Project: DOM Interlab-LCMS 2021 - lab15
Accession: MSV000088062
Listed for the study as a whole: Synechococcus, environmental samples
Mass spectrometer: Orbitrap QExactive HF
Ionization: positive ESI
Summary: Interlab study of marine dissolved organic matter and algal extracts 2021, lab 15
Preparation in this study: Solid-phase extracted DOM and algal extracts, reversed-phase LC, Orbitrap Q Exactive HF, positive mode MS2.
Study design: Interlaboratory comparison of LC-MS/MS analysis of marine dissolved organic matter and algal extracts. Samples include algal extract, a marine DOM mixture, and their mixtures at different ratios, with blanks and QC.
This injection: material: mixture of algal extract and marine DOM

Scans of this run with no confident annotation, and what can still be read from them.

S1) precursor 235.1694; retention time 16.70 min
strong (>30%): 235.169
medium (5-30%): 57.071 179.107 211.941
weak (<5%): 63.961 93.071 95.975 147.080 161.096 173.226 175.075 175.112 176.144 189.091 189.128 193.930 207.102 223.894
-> Tentatively Petasol, C=C(C)C1CC2(C)C(=CC1=O)CCC(O)C2C (C15H22O2, [M+H]+). Estimated probability 0.56.
Chance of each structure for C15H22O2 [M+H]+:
0.56 Petasol, C=C(C)C1CC2(C)C(=CC1=O)CCC(O)C2C
0.09 3,5-Ditert-butyl-4-hydroxybenzaldehyde, CC(C)(C)c1cc(C=O)cc(C(C)(C)C)c1O
0.35 not listed
Peak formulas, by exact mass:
57.071 = C4H9+
93.071 = C7H9+
147.080 = C10H11O+ (loss of C5H12O)
161.096 = C11H13O+ (loss of C4H10O)
175.112 = C12H15O+ (loss of C3H8O)
179.107 = C11H15O2+ (loss of C4H8)
189.128 = C13H17O+ (loss of C2H6O)
235.169 = C15H23O2+ precursor

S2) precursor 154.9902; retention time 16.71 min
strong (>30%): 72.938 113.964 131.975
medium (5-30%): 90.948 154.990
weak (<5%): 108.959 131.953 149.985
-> Reads as inorganic or metal-containing ion. Estimated probability 0.80.

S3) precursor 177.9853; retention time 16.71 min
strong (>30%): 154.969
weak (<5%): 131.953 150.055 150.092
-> Reads as inorganic or metal-containing ion. This scan alone may not settle the call. Estimated probability 0.78.

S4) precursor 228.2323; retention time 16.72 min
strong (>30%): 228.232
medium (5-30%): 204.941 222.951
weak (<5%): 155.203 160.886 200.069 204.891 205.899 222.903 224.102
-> Reads as inorganic or metal-containing ion. Estimated probability 0.80.

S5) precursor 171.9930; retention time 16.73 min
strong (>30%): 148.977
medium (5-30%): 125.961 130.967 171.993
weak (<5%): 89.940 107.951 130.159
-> Reads as inorganic or metal-containing ion. Estimated probability 0.80.

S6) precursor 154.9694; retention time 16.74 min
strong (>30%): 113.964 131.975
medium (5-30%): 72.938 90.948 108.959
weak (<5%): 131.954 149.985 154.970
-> Reads as inorganic or metal-containing ion. Estimated probability 0.80.

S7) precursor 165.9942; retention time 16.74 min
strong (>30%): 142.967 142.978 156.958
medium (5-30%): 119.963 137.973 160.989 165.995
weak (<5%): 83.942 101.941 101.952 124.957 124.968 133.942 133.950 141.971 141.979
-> Reads as inorganic or metal-containing ion. Estimated probability 0.80.

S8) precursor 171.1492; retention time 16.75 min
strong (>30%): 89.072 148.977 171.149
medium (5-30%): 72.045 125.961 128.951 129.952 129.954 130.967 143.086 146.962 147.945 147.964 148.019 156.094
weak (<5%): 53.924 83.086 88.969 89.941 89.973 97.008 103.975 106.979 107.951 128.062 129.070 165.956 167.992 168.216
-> Tentative composition C9H19N2O+.

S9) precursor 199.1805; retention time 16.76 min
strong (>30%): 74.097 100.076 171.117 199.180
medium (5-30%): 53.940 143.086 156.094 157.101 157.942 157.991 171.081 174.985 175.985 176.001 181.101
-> Ion C11H23N2O+, likely [M+H]+ of C11H22N2O; structure open.

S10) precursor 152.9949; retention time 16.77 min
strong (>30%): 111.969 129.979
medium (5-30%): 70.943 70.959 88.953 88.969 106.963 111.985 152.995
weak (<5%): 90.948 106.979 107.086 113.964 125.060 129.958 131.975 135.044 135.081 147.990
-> Reads as inorganic or metal-containing ion. Estimated probability 0.80.

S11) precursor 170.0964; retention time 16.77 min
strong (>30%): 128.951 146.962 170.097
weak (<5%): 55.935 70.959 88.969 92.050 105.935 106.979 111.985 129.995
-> Tentative composition C12H12N+. Much of the strong signal is not assigned to this ion.

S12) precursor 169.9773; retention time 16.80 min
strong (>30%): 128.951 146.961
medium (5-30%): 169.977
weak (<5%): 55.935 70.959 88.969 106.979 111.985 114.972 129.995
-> Reads as inorganic or metal-containing ion. Estimated probability 0.80.

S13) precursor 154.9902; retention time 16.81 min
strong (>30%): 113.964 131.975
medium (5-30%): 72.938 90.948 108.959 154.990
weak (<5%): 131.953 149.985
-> Reads as inorganic or metal-containing ion. Estimated probability 0.80.

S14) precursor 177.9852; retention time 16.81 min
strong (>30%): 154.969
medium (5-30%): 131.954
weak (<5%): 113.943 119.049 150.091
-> Reads as inorganic or metal-containing ion. Estimated probability 0.80.

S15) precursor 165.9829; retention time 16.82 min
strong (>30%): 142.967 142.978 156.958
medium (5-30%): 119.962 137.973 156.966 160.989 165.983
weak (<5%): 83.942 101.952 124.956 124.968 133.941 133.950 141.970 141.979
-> Reads as inorganic or metal-containing ion. Estimated probability 0.80.

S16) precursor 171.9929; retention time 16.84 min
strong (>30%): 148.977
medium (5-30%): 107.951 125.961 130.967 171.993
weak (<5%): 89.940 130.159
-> Reads as inorganic or metal-containing ion. Estimated probability 0.80.
